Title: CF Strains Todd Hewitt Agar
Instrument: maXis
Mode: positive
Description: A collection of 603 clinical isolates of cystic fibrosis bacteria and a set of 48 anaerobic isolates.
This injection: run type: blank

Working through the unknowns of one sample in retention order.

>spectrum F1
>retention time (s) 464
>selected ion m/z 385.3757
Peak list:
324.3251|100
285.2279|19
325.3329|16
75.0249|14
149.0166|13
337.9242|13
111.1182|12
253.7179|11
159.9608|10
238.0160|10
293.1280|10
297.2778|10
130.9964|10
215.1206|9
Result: Tentative composition C23H49N2O2+. A better scan would help confirm this.
Assigned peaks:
324.3251 C21H42NO+ loss of C2H7NO
297.2778 C19H37O2+ loss of C4H12N2

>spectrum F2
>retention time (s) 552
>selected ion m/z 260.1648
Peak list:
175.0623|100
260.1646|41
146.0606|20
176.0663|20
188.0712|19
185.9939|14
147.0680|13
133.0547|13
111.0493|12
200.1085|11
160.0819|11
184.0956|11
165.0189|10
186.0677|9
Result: [M+H]+ of C16H21NO2; best candidate, uncertain: 2-heptyl-3-hydroxy-4(1H)-Quinolone, CCCCCCCc1nc2ccccc2c(O)c1O. Class: Quinolines and derivatives.
Candidates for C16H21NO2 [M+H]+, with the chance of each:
2-heptyl-3-hydroxy-4(1H)-Quinolone, CCCCCCCc1nc2ccccc2c(O)c1O: 0.57
something else: 0.43
Assigned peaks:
260.1646 precursor
188.0712 C11H10NO2+ loss of C5H12
146.0606 C9H8NO+ loss of C7H14O

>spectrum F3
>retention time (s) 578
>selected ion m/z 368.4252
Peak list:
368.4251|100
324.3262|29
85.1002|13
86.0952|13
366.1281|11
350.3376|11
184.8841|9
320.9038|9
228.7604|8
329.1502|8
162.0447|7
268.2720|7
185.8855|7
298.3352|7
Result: Tentative composition C25H54N+. A better scan would help confirm this.

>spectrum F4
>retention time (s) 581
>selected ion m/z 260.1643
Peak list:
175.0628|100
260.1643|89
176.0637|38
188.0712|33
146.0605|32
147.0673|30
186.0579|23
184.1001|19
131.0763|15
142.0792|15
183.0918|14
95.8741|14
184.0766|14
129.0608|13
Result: C16H22NO2+; most likely C16H21NO2 as [M+H]+. No structure assigned.

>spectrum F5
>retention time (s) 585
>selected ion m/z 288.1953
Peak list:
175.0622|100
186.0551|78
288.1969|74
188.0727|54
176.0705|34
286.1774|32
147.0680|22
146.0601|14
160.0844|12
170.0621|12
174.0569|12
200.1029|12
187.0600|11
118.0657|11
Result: Ion formula C18H26NO2+; adduct and structure open.

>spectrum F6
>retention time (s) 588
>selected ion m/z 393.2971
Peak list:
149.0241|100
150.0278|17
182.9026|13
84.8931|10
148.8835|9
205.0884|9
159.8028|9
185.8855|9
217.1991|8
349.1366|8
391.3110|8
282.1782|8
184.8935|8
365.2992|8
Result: Ion formula C22H42NaO4+; adduct and structure open. A better scan would help confirm this.

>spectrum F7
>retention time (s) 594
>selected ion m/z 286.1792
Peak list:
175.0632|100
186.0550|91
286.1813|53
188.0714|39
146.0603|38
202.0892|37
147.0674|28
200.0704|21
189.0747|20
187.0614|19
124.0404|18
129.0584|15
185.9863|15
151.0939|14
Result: C18H24NO2+; most likely C18H23NO2 as [M+H]+. No structure assigned. Class: Quinolines and derivatives.
Candidates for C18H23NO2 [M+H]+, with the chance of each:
1-hydroxy-2-(non-1-en-1-yl)quinolin-4-one, CCCCCCCC=Cc1cc(=O)c2ccccc2n1O: 0.30
CCCCCCCC=Cc1[nH]c2ccccc2c(=O)c1O (in silico): 0.12
something else: 0.58
Assigned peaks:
286.1813 precursor
200.0704 C12H10NO2+ loss of C6H14
188.0714 C11H10NO2+ loss of C7H14
186.0550 C11H8NO2+ loss of C7H16
146.0603 C9H8NO+ loss of C9H16O

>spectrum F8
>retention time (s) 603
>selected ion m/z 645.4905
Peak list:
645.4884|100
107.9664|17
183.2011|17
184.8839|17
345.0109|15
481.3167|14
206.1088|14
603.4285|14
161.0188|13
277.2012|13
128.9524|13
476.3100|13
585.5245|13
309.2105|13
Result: Tentative composition C34H70NaO9+. This ion alone may not settle the call. Some main peaks are unassigned, so the spectrum may be mixed.

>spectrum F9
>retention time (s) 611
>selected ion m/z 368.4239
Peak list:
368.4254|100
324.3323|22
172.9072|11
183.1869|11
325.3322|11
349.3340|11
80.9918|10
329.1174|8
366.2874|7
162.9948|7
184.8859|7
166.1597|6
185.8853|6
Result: Tentative composition C25H54N+. A better scan would help confirm this.

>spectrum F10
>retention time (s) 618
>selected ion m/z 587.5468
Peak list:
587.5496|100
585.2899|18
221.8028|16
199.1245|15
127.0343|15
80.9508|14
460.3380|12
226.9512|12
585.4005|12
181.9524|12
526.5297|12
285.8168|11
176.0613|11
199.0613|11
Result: Tentative composition C36H72N2NaO2+. This ion alone may not settle the call.

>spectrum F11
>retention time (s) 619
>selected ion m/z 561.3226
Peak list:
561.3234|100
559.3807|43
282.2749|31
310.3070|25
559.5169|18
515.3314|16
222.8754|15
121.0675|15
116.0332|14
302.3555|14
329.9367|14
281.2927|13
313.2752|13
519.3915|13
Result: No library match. Formula: undetermined. Small ions: 116.0332 C4H6NO3+.

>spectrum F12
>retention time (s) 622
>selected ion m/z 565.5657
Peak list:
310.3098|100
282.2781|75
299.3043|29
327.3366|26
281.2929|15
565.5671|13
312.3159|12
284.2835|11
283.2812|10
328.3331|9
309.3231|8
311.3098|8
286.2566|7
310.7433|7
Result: [M+H]+ of C36H72N2O2; a weak lead is N-[2-(hexadecanoylamino)ethyl]octadecanamide, CCCCCCCCCCCCCCCCCC(=O)NCCNC(=O)CCCCCCCCCCCCCCC or something close to it.
Candidates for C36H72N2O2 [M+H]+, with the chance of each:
N-[2-(hexadecanoylamino)ethyl]octadecanamide, CCCCCCCCCCCCCCCCCC(=O)NCCNC(=O)CCCCCCCCCCCCCCC: 0.69
something else: 0.31
Assigned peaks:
565.5671 precursor
327.3366 C20H43N2O+
310.3098 C20H40NO+
309.3231 C20H41N2+
299.3043 C18H39N2O+
282.2781 C18H36NO+
281.2929 C18H37N2+

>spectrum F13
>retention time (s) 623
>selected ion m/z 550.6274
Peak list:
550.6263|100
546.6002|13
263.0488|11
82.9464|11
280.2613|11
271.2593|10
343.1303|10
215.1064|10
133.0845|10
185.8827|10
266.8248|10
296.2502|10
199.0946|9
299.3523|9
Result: Tentative composition C38H80N+.

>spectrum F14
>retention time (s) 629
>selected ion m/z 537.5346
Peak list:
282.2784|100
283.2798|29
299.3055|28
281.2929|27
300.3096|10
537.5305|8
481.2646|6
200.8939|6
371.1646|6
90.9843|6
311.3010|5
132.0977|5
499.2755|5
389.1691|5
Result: Tentative composition C34H69N2O2+. A better scan would help confirm this.
Candidates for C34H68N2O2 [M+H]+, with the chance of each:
N-[2-(hexadecanoylamino)ethyl]hexadecanamide, CCCCCCCCCCCCCCCC(=O)NCCNC(=O)CCCCCCCCCCCCCCC: 0.15
2-hexyl-N-[2-(2-hexyldecanoylamino)ethyl]decanamide, CCCCCCCCC(CCCCCC)C(=O)NCCNC(=O)C(CCCCCC)CCCCCCCC: 0.03
something else: 0.82
Assigned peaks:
537.5305 precursor
299.3055 C18H39N2O+
282.2784 C18H36NO+
281.2929 C18H37N2+

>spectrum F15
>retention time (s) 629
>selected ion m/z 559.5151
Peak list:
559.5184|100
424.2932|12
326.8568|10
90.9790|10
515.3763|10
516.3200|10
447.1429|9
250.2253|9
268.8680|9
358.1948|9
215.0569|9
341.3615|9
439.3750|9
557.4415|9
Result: Tentative composition C34H68N2NaO2+. This ion alone may not settle the call.

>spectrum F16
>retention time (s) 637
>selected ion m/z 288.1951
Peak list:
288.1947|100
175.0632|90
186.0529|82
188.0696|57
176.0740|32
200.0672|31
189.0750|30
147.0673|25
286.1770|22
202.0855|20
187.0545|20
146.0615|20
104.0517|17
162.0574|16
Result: Ion formula C18H26NO2+; adduct and structure open.

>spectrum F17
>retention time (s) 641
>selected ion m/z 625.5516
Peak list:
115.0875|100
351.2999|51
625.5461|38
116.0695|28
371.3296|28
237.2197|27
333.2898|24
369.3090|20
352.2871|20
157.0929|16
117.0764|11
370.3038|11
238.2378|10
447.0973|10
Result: C37H73N2O5+; most likely C37H72N2O5 as [M+H]+. No structure assigned.
Candidates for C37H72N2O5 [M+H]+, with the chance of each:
CCCCCCCCCCCCCCCC(=O)OC(CCCCCCCCCCCCC)CC(=O)NC(CCCN)C(=O)O: 0.20
CCCCCCCCCCCCCCCC(=O)OC(CCCCCCCC)CCCCCCC(=O)NC(CCCN)C(=O)O: 0.13
something else: 0.67
Assigned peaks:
625.5461 precursor
369.3090 C21H41N2O3+
351.2999 C21H39N2O2+
333.2898 C21H37N2O+
237.2197 C16H29O+
116.0695 C5H10NO2+
115.0875 C5H11N2O+

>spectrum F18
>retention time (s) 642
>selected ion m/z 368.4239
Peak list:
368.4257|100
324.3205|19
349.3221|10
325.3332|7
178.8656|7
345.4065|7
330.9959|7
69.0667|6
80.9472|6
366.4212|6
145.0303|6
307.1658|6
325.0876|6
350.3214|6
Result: Ion formula C25H54N+; adduct and structure open. A better scan would help confirm this.

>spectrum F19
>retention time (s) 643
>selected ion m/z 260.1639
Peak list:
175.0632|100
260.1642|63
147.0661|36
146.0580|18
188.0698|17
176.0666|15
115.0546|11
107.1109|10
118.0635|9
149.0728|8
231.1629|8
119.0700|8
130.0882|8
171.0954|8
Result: [M+H]+ of C16H21NO2; a weak lead is 2-heptyl-3-hydroxy-4(1H)-Quinolone, CCCCCCCc1nc2ccccc2c(O)c1O or something close to it. Class: Quinolines and derivatives.
Candidates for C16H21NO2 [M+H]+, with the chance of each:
2-heptyl-3-hydroxy-4(1H)-Quinolone, CCCCCCCc1nc2ccccc2c(O)c1O: 0.43
something else: 0.57
Assigned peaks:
260.1642 precursor
188.0698 C11H10NO2+ loss of C5H12
118.0635 C8H8N+ loss of C8H14O2
115.0546 C9H7+ loss of C7H15NO2

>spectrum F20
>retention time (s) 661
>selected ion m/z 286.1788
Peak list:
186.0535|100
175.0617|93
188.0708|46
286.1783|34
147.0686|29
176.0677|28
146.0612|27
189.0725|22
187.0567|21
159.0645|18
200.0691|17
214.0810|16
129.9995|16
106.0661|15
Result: Tentative composition C18H24NO2+.
Candidates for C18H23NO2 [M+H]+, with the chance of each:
1-hydroxy-2-(non-1-en-1-yl)quinolin-4-one, CCCCCCCC=Cc1cc(=O)c2ccccc2n1O: 0.18
something else: 0.82
Assigned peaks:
286.1783 precursor
200.0691 C12H10NO2+ loss of C6H14
188.0708 C11H10NO2+ loss of C7H14
186.0535 C11H8NO2+ loss of C7H16
106.0661 C7H8N+ loss of C11H16O2

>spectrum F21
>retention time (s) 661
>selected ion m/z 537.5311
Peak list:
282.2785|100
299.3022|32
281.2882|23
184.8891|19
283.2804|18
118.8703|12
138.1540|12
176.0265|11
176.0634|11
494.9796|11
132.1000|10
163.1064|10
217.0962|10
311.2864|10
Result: Tentative composition C34H69N2O2+. A better scan would help confirm this.

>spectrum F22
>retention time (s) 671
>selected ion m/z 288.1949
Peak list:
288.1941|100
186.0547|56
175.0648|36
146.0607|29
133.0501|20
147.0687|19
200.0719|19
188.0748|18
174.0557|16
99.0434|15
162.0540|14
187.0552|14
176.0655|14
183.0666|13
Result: Ion formula C18H26NO2+; adduct and structure open. Some main peaks are unassigned, so the spectrum may be mixed.

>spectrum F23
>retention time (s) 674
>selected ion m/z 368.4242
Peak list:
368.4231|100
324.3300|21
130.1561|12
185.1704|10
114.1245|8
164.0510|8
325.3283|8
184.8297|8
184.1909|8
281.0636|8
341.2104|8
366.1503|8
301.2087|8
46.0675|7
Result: Tentative composition C25H54N+. A better scan would help confirm this.

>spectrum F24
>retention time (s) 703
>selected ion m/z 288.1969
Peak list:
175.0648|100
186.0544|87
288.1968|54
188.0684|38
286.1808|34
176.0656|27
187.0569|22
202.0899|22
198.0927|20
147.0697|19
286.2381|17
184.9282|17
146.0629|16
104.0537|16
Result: Tentative composition C18H26NO2+. Some main peaks are unassigned, so the spectrum may be mixed.

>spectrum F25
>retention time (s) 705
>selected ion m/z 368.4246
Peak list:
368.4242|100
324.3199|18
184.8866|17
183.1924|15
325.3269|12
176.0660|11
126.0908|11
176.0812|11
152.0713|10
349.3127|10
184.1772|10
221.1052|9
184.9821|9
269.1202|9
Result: Tentative composition C25H54N+. A better scan would help confirm this. Some main peaks are unassigned, so the spectrum may be mixed.

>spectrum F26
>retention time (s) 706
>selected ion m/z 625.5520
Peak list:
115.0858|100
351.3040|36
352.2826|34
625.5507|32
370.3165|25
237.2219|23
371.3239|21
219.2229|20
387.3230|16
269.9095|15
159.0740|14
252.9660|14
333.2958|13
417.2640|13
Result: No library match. Ranked ion formulas (unconfirmed): C37H73N2O5+ (score 0.13, explains 43%). Small ions: 115.0858 C5H11N2O+.

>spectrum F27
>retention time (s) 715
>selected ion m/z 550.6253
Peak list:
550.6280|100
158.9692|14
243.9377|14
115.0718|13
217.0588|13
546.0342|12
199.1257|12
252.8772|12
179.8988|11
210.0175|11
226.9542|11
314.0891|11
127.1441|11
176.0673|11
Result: Tentative composition C38H80N+. A better scan would help confirm this. Some main peaks are unassigned, so the spectrum may be mixed.

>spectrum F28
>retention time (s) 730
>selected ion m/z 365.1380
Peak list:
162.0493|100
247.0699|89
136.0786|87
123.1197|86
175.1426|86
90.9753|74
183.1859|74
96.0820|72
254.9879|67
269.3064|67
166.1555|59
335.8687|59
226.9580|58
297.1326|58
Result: Tentative composition C20H22NaO5+. A better scan would help confirm this. Some main peaks are unassigned, so the spectrum may be mixed.

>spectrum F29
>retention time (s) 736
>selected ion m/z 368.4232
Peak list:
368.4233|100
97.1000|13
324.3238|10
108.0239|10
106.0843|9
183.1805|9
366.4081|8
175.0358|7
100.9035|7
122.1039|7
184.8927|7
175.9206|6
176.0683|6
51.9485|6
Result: Tentative composition C25H54N+. A better scan would help confirm this.
